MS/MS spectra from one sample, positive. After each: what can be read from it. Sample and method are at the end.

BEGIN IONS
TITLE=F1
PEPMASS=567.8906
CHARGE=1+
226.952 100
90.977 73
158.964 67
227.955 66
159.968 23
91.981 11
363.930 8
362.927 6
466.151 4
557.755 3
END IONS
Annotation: Likely inorganic or metal-containing ion. RT 11.9 min.

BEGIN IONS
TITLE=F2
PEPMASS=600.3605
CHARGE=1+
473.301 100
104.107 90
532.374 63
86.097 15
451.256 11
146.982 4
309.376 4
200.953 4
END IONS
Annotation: No formula scored well. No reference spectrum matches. RT 6.9 min.

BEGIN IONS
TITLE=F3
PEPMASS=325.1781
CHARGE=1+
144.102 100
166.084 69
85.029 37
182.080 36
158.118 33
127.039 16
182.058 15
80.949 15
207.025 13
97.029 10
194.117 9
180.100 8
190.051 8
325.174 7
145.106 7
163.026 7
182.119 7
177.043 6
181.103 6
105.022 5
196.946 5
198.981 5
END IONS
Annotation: No formula scored well. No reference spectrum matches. RT 0.6 min.

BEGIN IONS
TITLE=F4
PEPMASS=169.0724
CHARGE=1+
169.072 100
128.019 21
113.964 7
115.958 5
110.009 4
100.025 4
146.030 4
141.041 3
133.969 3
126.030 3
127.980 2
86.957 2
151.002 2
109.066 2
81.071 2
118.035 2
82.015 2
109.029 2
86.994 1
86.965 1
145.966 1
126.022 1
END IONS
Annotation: Mass differences fit C2H4 to 141.041. No formula scored well. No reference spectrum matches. RT 0.7 min.

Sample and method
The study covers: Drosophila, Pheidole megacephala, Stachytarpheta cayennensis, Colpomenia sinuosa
Acquired on: Q Exactive
This injection: method: C18 reverse phase, positive mode, Q Exactive; extract: methanol-water (4:1); material: insect; latitude and longitude as deposited: 21.64 N, 158.07 W
Data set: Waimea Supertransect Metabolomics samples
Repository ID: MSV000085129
